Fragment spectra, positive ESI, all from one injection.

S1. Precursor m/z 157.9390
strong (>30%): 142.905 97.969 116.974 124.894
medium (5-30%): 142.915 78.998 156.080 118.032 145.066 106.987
Reads as inorganic or metal-containing ion. (p = 0.80). Retention 0.0 min.

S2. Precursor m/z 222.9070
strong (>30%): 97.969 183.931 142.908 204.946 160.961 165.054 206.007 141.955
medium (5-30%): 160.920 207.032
Reads as inorganic or metal-containing ion. (p = 0.65). Retention 0.1 min.

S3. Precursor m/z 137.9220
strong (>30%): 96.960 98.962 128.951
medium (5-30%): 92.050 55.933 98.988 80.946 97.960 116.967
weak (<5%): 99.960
Reads as inorganic or metal-containing ion. (p = 0.80). Retention 0.1 min.

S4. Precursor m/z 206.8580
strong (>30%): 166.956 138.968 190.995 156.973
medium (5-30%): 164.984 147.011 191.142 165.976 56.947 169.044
Reads as inorganic or metal-containing ion. (p = 0.65). Retention 0.1 min.

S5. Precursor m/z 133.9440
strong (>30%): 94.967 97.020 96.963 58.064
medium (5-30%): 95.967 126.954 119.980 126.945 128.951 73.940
Reads as inorganic or metal-containing ion. (p = 0.65). Retention 0.1 min.

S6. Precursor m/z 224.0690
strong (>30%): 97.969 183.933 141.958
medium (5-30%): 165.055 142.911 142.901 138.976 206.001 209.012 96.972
Reads as inorganic or metal-containing ion. A better scan would help confirm this. (p = 0.78). Retention 0.2 min.

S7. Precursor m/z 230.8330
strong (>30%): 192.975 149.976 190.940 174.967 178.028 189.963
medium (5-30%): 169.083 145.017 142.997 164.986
Reads as inorganic or metal-containing ion. (p = 0.65). Retention 0.4 min.

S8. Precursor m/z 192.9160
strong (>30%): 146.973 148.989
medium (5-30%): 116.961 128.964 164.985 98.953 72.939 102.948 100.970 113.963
Reads as inorganic or metal-containing ion. (p = 0.80). Retention 0.5 min.

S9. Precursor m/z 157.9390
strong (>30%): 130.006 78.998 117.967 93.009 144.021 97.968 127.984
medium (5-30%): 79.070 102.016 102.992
No confident match or formula. Retention 0.6 min.

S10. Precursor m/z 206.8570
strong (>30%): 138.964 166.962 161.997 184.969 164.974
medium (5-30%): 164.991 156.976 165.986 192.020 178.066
Unassigned. Retention 0.6 min.

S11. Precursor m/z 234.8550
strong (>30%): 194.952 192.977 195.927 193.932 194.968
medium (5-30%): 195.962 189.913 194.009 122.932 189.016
Reads as inorganic or metal-containing ion. (p = 0.65). Retention 0.6 min.

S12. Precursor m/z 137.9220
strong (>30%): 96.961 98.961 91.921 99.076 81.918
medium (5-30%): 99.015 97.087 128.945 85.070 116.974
Reads as inorganic or metal-containing ion. (p = 0.65). Retention 0.6 min.

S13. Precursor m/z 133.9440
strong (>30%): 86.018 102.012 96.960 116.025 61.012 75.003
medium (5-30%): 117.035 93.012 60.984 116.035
Reads as inorganic or metal-containing ion. A better scan would help confirm this. (p = 0.78). Retention 0.7 min.

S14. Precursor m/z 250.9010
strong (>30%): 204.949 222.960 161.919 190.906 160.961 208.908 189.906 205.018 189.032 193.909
Reads as inorganic or metal-containing ion. (p = 0.65). Retention 0.7 min.

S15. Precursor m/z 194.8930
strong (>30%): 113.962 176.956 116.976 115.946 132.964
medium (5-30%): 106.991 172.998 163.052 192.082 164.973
Reads as inorganic or metal-containing ion. (p = 0.65). Retention 0.7 min.

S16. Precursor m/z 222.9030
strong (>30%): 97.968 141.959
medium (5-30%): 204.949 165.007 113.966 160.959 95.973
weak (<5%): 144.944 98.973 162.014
Reads as inorganic or metal-containing ion. (p = 0.80). Retention 0.7 min.

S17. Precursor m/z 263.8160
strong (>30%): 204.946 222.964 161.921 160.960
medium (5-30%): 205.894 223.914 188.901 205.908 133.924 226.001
Reads as inorganic or metal-containing ion. (p = 0.65). Retention 0.7 min.

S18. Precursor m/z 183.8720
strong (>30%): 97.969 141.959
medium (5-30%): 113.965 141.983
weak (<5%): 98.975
Reads as inorganic or metal-containing ion. (p = 0.80). Retention 0.8 min.

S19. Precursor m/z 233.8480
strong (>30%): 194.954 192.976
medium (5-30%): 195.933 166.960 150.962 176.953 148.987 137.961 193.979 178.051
Reads as inorganic or metal-containing ion. (p = 0.65). Retention 0.9 min.

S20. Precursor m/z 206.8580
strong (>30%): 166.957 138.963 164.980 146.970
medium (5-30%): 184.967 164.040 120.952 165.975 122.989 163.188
Reads as inorganic or metal-containing ion. (p = 0.65). Retention 1.1 min.

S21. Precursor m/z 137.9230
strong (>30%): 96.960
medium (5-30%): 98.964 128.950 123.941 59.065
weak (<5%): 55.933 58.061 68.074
Reads as inorganic or metal-containing ion. (p = 0.80). Retention 1.2 min.

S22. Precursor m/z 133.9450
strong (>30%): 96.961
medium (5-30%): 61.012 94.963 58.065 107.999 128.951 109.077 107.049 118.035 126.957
Reads as inorganic or metal-containing ion. (p = 0.80). Retention 1.2 min.

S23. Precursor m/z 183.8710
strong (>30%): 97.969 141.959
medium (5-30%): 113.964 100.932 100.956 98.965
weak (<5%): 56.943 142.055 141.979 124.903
Reads as inorganic or metal-containing ion. (p = 0.80). Retention 1.3 min.

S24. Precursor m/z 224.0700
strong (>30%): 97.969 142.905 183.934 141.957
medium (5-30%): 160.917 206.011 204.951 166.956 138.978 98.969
Reads as inorganic or metal-containing ion. A better scan would help confirm this. (p = 0.78). Retention 1.4 min.

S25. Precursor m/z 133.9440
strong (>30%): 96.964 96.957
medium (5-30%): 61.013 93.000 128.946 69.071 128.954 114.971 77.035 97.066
Reads as inorganic or metal-containing ion. (p = 0.65). Retention 1.7 min.

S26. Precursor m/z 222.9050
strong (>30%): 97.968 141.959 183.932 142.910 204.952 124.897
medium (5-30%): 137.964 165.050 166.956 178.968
Reads as inorganic or metal-containing ion. (p = 0.80). Retention 1.8 min.

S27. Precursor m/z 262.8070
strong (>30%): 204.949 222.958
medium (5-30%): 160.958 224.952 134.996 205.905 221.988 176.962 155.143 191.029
Reads as inorganic or metal-containing ion. (p = 0.65). Retention 1.8 min.

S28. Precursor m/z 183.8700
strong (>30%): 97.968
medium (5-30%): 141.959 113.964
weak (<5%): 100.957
Reads as inorganic or metal-containing ion. (p = 0.80). Retention 1.8 min.

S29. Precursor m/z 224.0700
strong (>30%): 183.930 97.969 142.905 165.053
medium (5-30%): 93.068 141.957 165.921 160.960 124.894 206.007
Reads as inorganic or metal-containing ion. A better scan would help confirm this. (p = 0.78). Retention 1.9 min.

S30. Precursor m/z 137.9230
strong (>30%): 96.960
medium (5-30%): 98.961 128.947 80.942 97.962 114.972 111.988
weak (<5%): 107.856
Reads as inorganic or metal-containing ion. (p = 0.80). Retention 2.2 min.

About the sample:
Species named by the depositors: Lecanicillium psalliotae
MS platform: Xevo TQ MS
Study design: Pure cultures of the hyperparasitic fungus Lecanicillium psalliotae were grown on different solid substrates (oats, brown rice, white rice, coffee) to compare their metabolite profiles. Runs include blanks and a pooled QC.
Strain: H35
Study: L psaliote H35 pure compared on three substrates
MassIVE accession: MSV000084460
